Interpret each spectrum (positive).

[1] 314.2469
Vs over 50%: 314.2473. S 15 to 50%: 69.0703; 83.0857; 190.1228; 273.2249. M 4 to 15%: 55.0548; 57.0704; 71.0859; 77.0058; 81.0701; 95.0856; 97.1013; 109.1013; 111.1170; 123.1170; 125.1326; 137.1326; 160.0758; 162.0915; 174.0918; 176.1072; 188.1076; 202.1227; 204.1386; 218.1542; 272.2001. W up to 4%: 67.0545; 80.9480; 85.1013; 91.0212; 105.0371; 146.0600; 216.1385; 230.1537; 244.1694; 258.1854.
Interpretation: Best ion formula, uncertain: C21H32NO+. This scan alone may not settle the call. (p = 0.72). Observed at 5.0 min.
Assigned peaks: m/z 314.2473 C21H32NO+ precursor; m/z 272.2001 C18H26NO+ loss of C3H6; m/z 258.1854 C17H24NO+ loss of C4H8; m/z 244.1694 C16H22NO+ loss of C5H10; m/z 230.1537 C15H20NO+ loss of C6H12; m/z 218.1542 C14H20NO+ loss of C7H12; m/z 216.1385 C14H18NO+ loss of C7H14; m/z 204.1386 C13H18NO+; m/z 202.1227 C13H16NO+; m/z 190.1228 C12H16NO+; m/z 188.1076 C12H14NO+; m/z 176.1072 C11H14NO+; m/z 174.0918 C11H12NO+; m/z 162.0915 C10H12NO+; m/z 160.0758 C10H10NO+; m/z 146.0600 C9H8NO+; m/z 137.1326 C10H17+; m/z 125.1326 C9H17+; m/z 123.1170 C9H15+; m/z 111.1170 C8H15+; m/z 109.1013 C8H13+; m/z 97.1013 C7H13+; m/z 95.0856 C7H11+; m/z 85.1013 C6H13+; m/z 83.0857 C6H11+; m/z 81.0701 C6H9+; m/z 71.0859 C5H11+; m/z 69.0703 C5H9+; m/z 67.0545 C5H7+; m/z 57.0704 C4H9+; m/z 55.0548 C4H7+

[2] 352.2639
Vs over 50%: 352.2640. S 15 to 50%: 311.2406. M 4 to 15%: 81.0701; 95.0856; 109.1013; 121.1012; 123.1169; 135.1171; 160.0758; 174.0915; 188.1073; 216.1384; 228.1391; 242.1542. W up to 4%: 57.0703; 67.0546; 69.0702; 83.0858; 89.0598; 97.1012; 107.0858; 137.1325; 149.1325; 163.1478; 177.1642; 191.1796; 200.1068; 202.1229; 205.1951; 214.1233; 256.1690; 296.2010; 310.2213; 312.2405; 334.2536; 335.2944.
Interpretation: Best ion formula, uncertain: C24H34NO+. (p = 0.52). Observed at 5.0 min.
Assigned peaks: m/z 352.2640 C24H34NO+ precursor; m/z 334.2536 C24H32N+ loss of H2O; m/z 296.2010 C20H26NO+ loss of C4H8; m/z 256.1690 C17H22NO+ loss of C7H12; m/z 242.1542 C16H20NO+; m/z 228.1391 C15H18NO+; m/z 216.1384 C14H18NO+; m/z 214.1233 C14H16NO+; m/z 205.1951 C15H25+; m/z 202.1229 C13H16NO+; m/z 200.1068 C13H14NO+; m/z 191.1796 C14H23+; m/z 188.1073 C12H14NO+; m/z 177.1642 C13H21+; m/z 174.0915 C11H12NO+; m/z 163.1478 C12H19+; m/z 160.0758 C10H10NO+; m/z 149.1325 C11H17+; m/z 137.1325 C10H17+; m/z 135.1171 C10H15+; m/z 123.1169 C9H15+; m/z 121.1012 C9H13+; m/z 109.1013 C8H13+; m/z 107.0858 C8H11+; m/z 97.1012 C7H13+; m/z 95.0856 C7H11+; m/z 83.0858 C6H11+; m/z 81.0701 C6H9+; m/z 69.0702 C5H9+; m/z 67.0546 C5H7+; m/z 57.0703 C4H9+

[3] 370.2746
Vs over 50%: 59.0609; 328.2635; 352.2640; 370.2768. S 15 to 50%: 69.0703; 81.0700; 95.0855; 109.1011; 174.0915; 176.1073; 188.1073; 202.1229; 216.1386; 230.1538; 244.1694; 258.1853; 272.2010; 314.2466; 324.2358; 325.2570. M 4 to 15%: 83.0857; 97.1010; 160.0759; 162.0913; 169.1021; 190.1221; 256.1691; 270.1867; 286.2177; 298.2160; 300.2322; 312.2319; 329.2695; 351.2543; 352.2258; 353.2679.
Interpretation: Best ion formula, uncertain: C24H36NO2+. (p = 0.72). Observed at 5.0 min.
Assigned peaks: m/z 370.2768 C24H36NO2+ precursor; m/z 352.2640 C24H34NO+ loss of H2O; m/z 351.2543 C24H33NO+•; m/z 328.2635 C22H34NO+ loss of C2H2O; m/z 314.2466 C21H32NO+ loss of C3H4O; m/z 312.2319 C21H30NO+ loss of C3H6O; m/z 300.2322 C20H30NO+ loss of C4H6O; m/z 298.2160 C20H28NO+ loss of C4H8O; m/z 286.2177 C19H28NO+ loss of C5H8O; m/z 272.2010 C18H26NO+ loss of C6H10O; m/z 270.1867 C18H24NO+; m/z 258.1853 C17H24NO+; m/z 256.1691 C17H22NO+; m/z 244.1694 C16H22NO+; m/z 230.1538 C15H20NO+; m/z 216.1386 C14H18NO+; m/z 202.1229 C13H16NO+; m/z 190.1221 C12H16NO+; m/z 188.1073 C12H14NO+; m/z 176.1073 C11H14NO+; m/z 174.0915 C11H12NO+; m/z 169.1021 C13H13+; m/z 162.0913 C10H12NO+; m/z 160.0759 C10H10NO+; m/z 109.1011 C8H13+; m/z 97.1010 C7H13+; m/z 95.0855 C7H11+; m/z 83.0857 C6H11+; m/z 81.0700 C6H9+; m/z 69.0703 C5H9+

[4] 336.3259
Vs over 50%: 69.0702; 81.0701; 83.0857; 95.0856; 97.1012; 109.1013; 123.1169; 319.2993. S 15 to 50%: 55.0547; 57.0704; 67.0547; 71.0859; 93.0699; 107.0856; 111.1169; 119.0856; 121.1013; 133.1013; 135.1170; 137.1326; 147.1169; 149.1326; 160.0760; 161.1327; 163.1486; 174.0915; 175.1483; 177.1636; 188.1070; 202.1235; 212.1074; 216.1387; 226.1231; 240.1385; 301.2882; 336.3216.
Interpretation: Composition C22H42NO+; not identified further. (p = 0.97). Observed at 5.0 min.
Assigned peaks: m/z 319.2993 C22H39O+ loss of NH3; m/z 301.2882 C22H37+ loss of H2O + NH3; m/z 177.1636 C13H21+; m/z 175.1483 C13H19+; m/z 163.1486 C12H19+; m/z 161.1327 C12H17+; m/z 149.1326 C11H17+; m/z 147.1169 C11H15+; m/z 137.1326 C10H17+; m/z 135.1170 C10H15+; m/z 133.1013 C10H13+; m/z 123.1169 C9H15+; m/z 121.1013 C9H13+; m/z 119.0856 C9H11+; m/z 111.1169 C8H15+; m/z 109.1013 C8H13+; m/z 107.0856 C8H11+; m/z 97.1012 C7H13+; m/z 95.0856 C7H11+; m/z 93.0699 C7H9+; m/z 83.0857 C6H11+; m/z 81.0701 C6H9+; m/z 71.0859 C5H11+; m/z 69.0702 C5H9+; m/z 67.0547 C5H7+; m/z 57.0704 C4H9+; m/z 55.0547 C4H7+

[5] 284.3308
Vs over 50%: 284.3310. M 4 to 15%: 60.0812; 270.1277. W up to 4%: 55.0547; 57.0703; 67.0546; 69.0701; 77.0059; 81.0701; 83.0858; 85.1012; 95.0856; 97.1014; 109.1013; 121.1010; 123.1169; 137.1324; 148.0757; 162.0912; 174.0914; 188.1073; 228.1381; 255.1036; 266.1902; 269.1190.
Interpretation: Composition C19H42N+; not identified further. This scan alone may not settle the call. Observed at 5.1 min.

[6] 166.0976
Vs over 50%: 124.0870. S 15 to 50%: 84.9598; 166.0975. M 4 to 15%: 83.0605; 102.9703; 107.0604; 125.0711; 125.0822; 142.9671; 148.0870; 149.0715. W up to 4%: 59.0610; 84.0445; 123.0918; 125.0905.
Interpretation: Likely formula C8H11N3O ([M+H]+, ion C8H12N3O+). (p = 0.87). Observed at 5.1 min.
Assigned peaks: m/z 166.0975 C8H12N3O+ precursor; m/z 149.0715 C8H9N2O+ loss of NH3; m/z 148.0870 C8H10N3+ loss of H2O; m/z 125.0711 C6H9N2O+ loss of C2H3N; m/z 124.0870 C6H10N3+ loss of C2H2O; m/z 107.0604 C6H7N2+ loss of C2H5NO; m/z 83.0605 C4H7N2+ loss of C4H5NO
Ranked candidates for C8H11N3O [M+H]+: N-(2,5-dimethylpyrimidin-4-yl)acetamide, CC(=O)Nc1nc(C)ncc1C (in silico) 9%; CC(=O)Nc1cnc(C)nc1C (in silico) 4%; CC(=O)Nc1nc(C)cnc1C (in silico) 4%; not listed 83%

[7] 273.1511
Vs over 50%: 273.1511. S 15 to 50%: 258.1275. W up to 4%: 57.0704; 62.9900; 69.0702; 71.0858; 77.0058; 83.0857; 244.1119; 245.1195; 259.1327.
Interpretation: Likely formula C15H17FN4 ([M+H]+, ion C15H18FN4+). This scan alone may not settle the call. (p = 0.71). Observed at 5.1 min.
Assigned peaks: m/z 273.1511 C15H18FN4+ precursor; m/z 258.1275 C14H15FN4+•; m/z 245.1195 C13H14FN4+ loss of C2H4; m/z 244.1119 C13H13FN4+•

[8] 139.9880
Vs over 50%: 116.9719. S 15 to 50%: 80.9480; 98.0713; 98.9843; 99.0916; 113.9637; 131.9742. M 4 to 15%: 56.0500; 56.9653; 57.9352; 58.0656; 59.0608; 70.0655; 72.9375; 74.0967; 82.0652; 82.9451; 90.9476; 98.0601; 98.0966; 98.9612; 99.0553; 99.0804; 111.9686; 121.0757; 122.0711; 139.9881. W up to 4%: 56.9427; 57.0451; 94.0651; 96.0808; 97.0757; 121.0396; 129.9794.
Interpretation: Reads as inorganic or metal-containing ion. This scan alone may not settle the call. (p = 0.78). Observed at 5.1 min.

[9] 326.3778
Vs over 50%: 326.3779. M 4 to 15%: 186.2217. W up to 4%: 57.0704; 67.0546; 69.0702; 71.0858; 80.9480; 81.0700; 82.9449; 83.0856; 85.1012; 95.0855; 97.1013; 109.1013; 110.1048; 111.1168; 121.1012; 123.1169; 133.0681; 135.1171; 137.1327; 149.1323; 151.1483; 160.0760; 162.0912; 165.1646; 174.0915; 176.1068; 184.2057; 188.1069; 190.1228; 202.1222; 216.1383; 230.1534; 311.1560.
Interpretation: Best ion formula, uncertain: C22H48N+. Observed at 5.1 min.

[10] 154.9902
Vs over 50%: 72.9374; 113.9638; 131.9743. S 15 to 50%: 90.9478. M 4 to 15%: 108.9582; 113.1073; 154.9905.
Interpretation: Reads as inorganic or metal-containing ion. (p = 0.80). Observed at 5.1 min.

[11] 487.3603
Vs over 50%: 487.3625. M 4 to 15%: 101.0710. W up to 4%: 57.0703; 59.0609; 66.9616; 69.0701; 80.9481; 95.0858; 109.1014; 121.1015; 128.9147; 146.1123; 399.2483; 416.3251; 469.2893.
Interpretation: Composition C25H52NaO7+; not identified further. Another ion of the same compound would help confirm this. Observed at 5.1 min.

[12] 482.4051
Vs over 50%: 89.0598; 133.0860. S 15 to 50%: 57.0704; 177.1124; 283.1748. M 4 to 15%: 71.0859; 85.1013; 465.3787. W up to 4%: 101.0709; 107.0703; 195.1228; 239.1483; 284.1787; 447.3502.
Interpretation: Likely formula C25H52O7 ([M+NH4]+, ion C25H56NO7+). (p = 0.87). Observed at 5.1 min.
Assigned peaks: m/z 465.3787 C25H53O7+ loss of NH3; m/z 283.1748 C12H27O7+; m/z 85.1013 C6H13+; m/z 71.0859 C5H11+; m/z 57.0704 C4H9+
Ranked candidates for C25H52O7 [M+NH4]+: CCCCCCCCCCCCCOCCOCCOCCOCCOCCOCCO 27%; CCCCCCCCCCCC(C)OCCOCCOCCOCCOCCOCCO (in silico) 8%; not listed 65%

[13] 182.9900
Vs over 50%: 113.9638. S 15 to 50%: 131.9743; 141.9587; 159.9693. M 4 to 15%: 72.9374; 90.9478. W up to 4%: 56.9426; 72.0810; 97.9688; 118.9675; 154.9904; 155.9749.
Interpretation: Reads as inorganic or metal-containing ion. (p = 0.80). Observed at 5.1 min.

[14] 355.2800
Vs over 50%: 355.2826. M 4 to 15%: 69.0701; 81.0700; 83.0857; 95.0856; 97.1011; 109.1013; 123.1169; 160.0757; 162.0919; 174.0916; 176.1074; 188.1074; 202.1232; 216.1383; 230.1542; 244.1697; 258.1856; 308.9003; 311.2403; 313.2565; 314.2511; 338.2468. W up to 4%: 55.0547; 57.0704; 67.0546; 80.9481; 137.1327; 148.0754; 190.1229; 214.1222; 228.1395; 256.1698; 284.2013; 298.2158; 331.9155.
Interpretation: Best ion formula, uncertain: C19H40NaO4+. This scan alone may not settle the call. Observed at 5.1 min.

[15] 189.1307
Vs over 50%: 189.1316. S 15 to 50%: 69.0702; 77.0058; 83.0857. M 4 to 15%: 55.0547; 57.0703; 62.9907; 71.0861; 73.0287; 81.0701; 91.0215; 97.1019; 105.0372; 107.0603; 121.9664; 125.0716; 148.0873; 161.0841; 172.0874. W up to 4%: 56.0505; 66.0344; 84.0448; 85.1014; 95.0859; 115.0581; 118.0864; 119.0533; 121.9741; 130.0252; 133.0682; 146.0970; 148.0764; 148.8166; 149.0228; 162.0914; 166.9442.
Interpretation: Likely formula C10H20OS ([M+H]+, ion C10H21OS+). (p = 0.89). Observed at 5.1 min.
Assigned peaks: m/z 189.1316 C10H21OS+ precursor; m/z 133.0682 C6H13OS+ loss of C4H8; m/z 119.0533 C5H11OS+ loss of C5H10; m/z 115.0581 C6H11S+ loss of C4H10O; m/z 105.0372 C4H9OS+ loss of C6H12; m/z 97.1019 C7H13+ loss of C3H8OS; m/z 95.0859 C7H11+ loss of C3H10OS; m/z 91.0215 C3H7OS+ loss of C7H14; m/z 85.1014 C6H13+; m/z 83.0857 C6H11+; m/z 81.0701 C6H9+; m/z 77.0058 C2H5OS+; m/z 71.0861 C5H11+; m/z 69.0702 C5H9+; m/z 62.9907 CH3OS+; m/z 57.0703 C4H9+; m/z 55.0547 C4H7+

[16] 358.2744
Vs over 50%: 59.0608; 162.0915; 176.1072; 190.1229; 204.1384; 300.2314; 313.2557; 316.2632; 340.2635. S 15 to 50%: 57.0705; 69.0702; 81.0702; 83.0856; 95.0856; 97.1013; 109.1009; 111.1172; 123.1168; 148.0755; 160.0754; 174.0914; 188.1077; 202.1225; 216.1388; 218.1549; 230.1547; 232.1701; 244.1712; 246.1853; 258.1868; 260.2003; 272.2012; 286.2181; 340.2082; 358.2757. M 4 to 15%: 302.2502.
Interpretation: Best ion formula, uncertain: C23H36NO2+. (p = 0.59). Observed at 5.1 min.
Assigned peaks: m/z 358.2757 C23H36NO2+ precursor; m/z 340.2635 C23H34NO+ loss of H2O; m/z 316.2632 C21H34NO+ loss of C2H2O; m/z 302.2502 C20H32NO+ loss of C3H4O; m/z 300.2314 C20H30NO+ loss of C3H6O; m/z 286.2181 C19H28NO+ loss of C4H8O; m/z 272.2012 C18H26NO+ loss of C5H10O; m/z 260.2003 C17H26NO+ loss of C6H10O; m/z 258.1868 C17H24NO+; m/z 246.1853 C16H24NO+; m/z 244.1712 C16H22NO+; m/z 232.1701 C15H22NO+; m/z 230.1547 C15H20NO+; m/z 218.1549 C14H20NO+; m/z 216.1388 C14H18NO+; m/z 204.1384 C13H18NO+; m/z 202.1225 C13H16NO+; m/z 190.1229 C12H16NO+; m/z 188.1077 C12H14NO+; m/z 176.1072 C11H14NO+; m/z 174.0914 C11H12NO+; m/z 162.0915 C10H12NO+; m/z 160.0754 C10H10NO+; m/z 148.0755 C9H10NO+; m/z 123.1168 C9H15+; m/z 111.1172 C8H15+; m/z 109.1009 C8H13+; m/z 97.1013 C7H13+; m/z 95.0856 C7H11+; m/z 83.0856 C6H11+; m/z 81.0702 C6H9+; m/z 69.0702 C5H9+; m/z 57.0705 C4H9+

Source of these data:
Source given for the study: environmental samples
Instrument: Q Exactive
Preparation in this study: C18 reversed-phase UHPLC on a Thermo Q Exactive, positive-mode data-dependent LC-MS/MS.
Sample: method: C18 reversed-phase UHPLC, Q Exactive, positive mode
Dataset: EMP 500 Metabolomics
Keywords: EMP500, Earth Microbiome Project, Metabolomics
